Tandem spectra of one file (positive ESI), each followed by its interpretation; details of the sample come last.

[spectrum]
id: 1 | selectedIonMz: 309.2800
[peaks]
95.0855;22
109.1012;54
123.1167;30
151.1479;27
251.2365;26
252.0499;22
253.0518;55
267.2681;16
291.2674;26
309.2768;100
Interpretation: Ion C20H37O2+, likely [M+H]+ of C20H36O2; structure open. Retention 1158 s.
Peak assignments: 309.2768: C20H37O2+ (precursor) | 291.2674: C20H35O+ (loss of H2O) | 267.2681: C18H35O+ (loss of C2H2O) | 251.2365: C17H31O+ (loss of C3H6O) | 151.1479: C11H19+ | 123.1167: C9H15+ | 109.1012: C8H13+ | 95.0855: C7H11+

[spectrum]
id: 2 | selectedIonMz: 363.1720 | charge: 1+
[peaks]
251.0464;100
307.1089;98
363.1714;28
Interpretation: Ion C20H28O4P+, likely [M+H]+ of C20H27O4P; structure open. Class: Organic phosphoric acids and derivatives. Retention 1173 s.
Peak assignments: 363.1714: C20H28O4P+ (precursor) | 307.1089: C16H20O4P+ (loss of C4H8) | 251.0464: C12H12O4P+
Ranked candidates for C20H27O4P [M+H]+: bis(4-tert-butylphenyl) hydrogen phosphate, CC(C)(C)c1ccc(OP(=O)(O)Oc2ccc(C(C)(C)C)cc2)cc1 0.28 | bis(2-tert-butylphenyl) hydrogen phosphate, CC(C)(C)c1ccccc1OP(=O)(O)Oc1ccccc1C(C)(C)C 0.08 | none of these 0.64

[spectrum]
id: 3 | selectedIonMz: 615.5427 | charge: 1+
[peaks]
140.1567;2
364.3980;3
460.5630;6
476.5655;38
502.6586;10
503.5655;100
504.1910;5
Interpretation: Reads as inorganic or metal-containing ion. A better scan would help confirm this. Retention 1183 s.

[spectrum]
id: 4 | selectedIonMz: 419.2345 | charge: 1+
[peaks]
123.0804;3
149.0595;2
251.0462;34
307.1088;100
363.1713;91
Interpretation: Tentatively CC(C)(C)c1ccc(OP(=O)(O)Oc2ccccc2C(C)(C)C)c(C(C)(C)C)c1 or a related isomer (C24H35O4P, [M+H]+). Class: Organic phosphoric acids and derivatives. Retention 1172 s.
Peak assignments: 363.1713: C20H28O4P+ (loss of C4H8) | 307.1088: C16H20O4P+ | 251.0462: C12H12O4P+
Ranked candidates for C24H35O4P [M+H]+: CC(C)(C)c1ccc(OP(=O)(O)Oc2ccccc2C(C)(C)C)c(C(C)(C)C)c1 0.11 | CC(C)(C)c1ccc(OP(=O)(O)Oc2ccc(C(C)(C)C)cc2C(C)(C)C)cc1 (in silico) 0.05 | none of these 0.84

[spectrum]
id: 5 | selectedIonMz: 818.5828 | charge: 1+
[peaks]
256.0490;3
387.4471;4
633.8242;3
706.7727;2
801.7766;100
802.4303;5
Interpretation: Composition C40H84NO15+; not identified further. A better scan would help confirm this. Some main peaks are unassigned, so the spectrum may be mixed. Retention 1165 s.

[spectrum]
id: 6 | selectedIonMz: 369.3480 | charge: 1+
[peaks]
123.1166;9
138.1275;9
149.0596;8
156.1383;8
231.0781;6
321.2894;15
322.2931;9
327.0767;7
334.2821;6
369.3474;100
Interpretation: Candidate ion formulas, none certain: C22H45N2O2+ (70% of fragment height). Top candidate: [M+H]+ of C22H44N2O2. If C22H45N2O2+: main product ions: 321.2894 C20H37N2O+, 156.1383 C9H18NO+, 138.1275 C9H16N+, 123.1166 C9H15+. Retention 1168 s.

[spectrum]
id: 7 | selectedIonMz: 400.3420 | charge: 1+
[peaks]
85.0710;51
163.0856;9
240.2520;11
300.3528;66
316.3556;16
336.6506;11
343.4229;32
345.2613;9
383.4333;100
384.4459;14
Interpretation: Tentative composition C23H46NO4+. Some main peaks are unassigned, so the spectrum may be mixed. Retention 1167 s.

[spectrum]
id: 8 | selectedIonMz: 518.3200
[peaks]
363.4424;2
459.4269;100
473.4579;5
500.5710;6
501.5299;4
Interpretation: Composition C24H50NNaO7P+; not identified further. A better scan would help confirm this. Some main peaks are unassigned, so the spectrum may be mixed. Retention 1185 s.

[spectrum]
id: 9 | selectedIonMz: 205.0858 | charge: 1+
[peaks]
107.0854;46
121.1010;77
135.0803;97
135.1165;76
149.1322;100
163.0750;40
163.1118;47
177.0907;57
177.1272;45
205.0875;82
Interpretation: Composition C12H13O3+; not identified further. Retention 1184 s.
Peak assignments: 205.0875: C12H13O3+ (precursor) | 177.0907: C11H13O2+ (loss of CO) | 163.0750: C10H11O2+ (loss of C2H2O) | 135.0803: C9H11O+ (loss of C3H2O2) | 121.1010: C9H13+ (loss of C3O3) | 107.0854: C8H11+ (loss of C4H2O3)

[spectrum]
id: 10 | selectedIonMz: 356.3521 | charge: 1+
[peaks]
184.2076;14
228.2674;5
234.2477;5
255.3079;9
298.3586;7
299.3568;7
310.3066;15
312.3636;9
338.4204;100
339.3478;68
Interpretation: Tentative composition C22H46NO2+. Some main peaks are unassigned, so the spectrum may be mixed. Retention 1168 s.

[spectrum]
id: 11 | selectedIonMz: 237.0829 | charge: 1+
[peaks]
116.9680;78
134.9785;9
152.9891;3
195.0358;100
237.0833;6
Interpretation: Probably not a sample metabolite as such: calcium adduct ion, CaC8H21O3S+. Retention 1176 s.

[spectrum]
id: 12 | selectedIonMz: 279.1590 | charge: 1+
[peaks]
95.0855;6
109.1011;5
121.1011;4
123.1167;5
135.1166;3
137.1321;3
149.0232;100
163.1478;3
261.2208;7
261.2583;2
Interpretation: Ion C16H23O4+, likely [M+H]+ of C16H22O4; structure open. Class: Benzene and substituted derivatives. Retention 1177 s.
Peak assignments: 149.0232: C8H5O3+ | 123.1167: C9H15+ | 109.1011: C8H13+ | 95.0855: C7H11+
Ranked candidates for C16H22O4 [M+H]+: Dibutyl phthalate, CCCCOC(=O)c1ccccc1C(=O)OCCCC 0.30 | Diisobutyl phthalate, CC(C)COC(=O)c1ccccc1C(=O)OCC(C)C 0.07 | MEHP, CCCCC(CC)COC(=O)c1ccccc1C(=O)O 0.05 | none of these 0.58

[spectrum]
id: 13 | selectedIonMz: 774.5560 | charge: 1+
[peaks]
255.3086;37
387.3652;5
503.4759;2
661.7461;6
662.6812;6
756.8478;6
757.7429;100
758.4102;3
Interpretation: Composition C38H80NO14+; not identified further. A better scan would help confirm this. Some main peaks are unassigned, so the spectrum may be mixed. Retention 1175 s.

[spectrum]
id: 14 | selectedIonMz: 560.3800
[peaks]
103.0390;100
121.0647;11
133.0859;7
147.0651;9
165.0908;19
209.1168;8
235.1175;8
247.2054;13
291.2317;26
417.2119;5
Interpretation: Tentatively CCCCCCCCCc1ccc(OCCOCCOCCOCCOCCOCCOCC(=O)O)cc1 or a related isomer (C29H50O9, [M+NH4]+). Retention 1169 s.
Peak assignments: 417.2119: C20H33O9+ | 291.2317: C19H31O2+ | 247.2054: C17H27O+ | 235.1175: C10H19O6+ | 209.1168: C12H17O3+ | 165.0908: C10H13O2+ | 147.0651: C6H11O4+ | 133.0859: C6H13O3+ | 121.0647: C8H9O+ | 103.0390: C4H7O3+
Ranked candidates for C29H50O9 [M+NH4]+: CCCCCCCCCc1ccc(OCCOCCOCCOCCOCCOCCOCC(=O)O)cc1 0.20 | CCC(C)CCC(CC)c1ccc(OCCOCCOCCOCCOCCOCCOCC(=O)O)cc1 0.06 | none of these 0.74

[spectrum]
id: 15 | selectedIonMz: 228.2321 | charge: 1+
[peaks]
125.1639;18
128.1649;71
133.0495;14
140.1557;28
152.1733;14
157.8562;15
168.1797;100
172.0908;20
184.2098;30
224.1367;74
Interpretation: Tentative composition C14H30NO+. A better scan would help confirm this. Some main peaks are unassigned, so the spectrum may be mixed. Retention 1174 s.

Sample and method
Species: Homo sapiens
MS platform: LTQ Orbitrap Velos
Study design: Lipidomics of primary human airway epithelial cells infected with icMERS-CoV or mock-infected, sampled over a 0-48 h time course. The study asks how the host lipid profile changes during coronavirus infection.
Sample metadata: method: lipidomics LC-MS/MS positive mode, HSS T3 column, LTQ Orbitrap Velos; material: primary human airway epithelial cells; treatment: mock infection; time: 36 h
Study: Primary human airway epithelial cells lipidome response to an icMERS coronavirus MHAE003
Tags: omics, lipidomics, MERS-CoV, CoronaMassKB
